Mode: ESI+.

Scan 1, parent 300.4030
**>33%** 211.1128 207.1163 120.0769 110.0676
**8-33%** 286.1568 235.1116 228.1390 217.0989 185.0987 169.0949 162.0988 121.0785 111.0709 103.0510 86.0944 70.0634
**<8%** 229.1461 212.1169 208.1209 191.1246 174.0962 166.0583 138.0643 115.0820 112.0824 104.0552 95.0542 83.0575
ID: Fragments with one fitting formula: 86.0944 C5H12N+, 70.0634 C4H8N+. Retention 3.5 min.

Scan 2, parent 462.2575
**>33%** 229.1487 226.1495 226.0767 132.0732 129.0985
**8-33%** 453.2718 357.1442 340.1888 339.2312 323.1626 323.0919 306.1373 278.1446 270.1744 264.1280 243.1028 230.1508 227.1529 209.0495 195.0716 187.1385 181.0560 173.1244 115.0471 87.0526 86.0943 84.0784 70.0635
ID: Fragments with one fitting formula: 86.0943 C5H12N+, 70.0635 C4H8N+. Retention 3.7 min.

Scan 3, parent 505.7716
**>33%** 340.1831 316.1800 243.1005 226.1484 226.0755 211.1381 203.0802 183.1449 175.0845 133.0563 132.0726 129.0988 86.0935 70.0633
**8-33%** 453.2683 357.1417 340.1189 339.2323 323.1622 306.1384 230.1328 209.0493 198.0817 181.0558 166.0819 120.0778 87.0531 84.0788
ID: Fragments with one fitting formula: 87.0531 C3H7N2O+, 84.0788 C5H10N+, 70.0633 C4H8N+. Retention 3.5 min.

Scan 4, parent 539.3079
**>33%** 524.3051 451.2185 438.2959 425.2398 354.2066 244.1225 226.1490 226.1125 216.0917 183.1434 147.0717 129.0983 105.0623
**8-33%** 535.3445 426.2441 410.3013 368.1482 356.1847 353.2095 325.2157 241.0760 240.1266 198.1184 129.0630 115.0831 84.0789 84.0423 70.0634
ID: Fragments with one fitting formula: 84.0789 C5H10N+, 70.0634 C4H8N+. Retention 3.5 min.

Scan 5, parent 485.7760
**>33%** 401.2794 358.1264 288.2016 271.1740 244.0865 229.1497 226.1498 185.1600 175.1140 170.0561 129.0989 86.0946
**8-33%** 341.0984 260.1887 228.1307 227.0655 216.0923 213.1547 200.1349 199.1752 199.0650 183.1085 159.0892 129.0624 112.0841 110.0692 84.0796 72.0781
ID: Fragments with one fitting formula: 86.0946 C5H12N+, 84.0796 C5H10N+. Retention 3.7 min.

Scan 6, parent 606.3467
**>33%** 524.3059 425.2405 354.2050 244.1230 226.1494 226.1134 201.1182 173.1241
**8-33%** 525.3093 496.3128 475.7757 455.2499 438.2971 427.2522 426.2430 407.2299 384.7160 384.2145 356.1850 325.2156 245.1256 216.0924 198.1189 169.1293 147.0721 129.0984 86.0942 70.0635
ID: Fragments with one fitting formula: 86.0942 C5H12N+, 70.0635 C4H8N+. Retention 3.7 min.

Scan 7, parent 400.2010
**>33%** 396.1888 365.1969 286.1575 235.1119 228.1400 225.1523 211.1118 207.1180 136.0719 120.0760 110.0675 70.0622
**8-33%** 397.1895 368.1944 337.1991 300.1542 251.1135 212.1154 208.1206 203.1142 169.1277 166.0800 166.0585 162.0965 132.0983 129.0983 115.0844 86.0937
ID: Fragments with one fitting formula: 115.0844 C5H11N2O+. Retention 3.6 min.

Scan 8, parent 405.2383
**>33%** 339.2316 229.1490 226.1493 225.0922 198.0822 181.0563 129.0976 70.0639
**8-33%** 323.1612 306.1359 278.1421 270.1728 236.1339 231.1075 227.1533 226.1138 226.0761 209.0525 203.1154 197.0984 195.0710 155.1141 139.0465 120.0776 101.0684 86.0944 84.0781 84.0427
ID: Fragments with one fitting formula: 86.0944 C5H12N+, 70.0639 C4H8N+. Retention 3.7 min.

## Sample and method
Source given for the study: food metagenome
MS platform: maXis
Preparation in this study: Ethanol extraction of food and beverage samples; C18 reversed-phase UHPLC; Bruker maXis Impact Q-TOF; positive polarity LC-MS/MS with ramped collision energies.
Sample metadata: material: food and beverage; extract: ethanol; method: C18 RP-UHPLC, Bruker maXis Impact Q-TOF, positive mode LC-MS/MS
Data set: Global Foodomics dataset 3500
MassIVE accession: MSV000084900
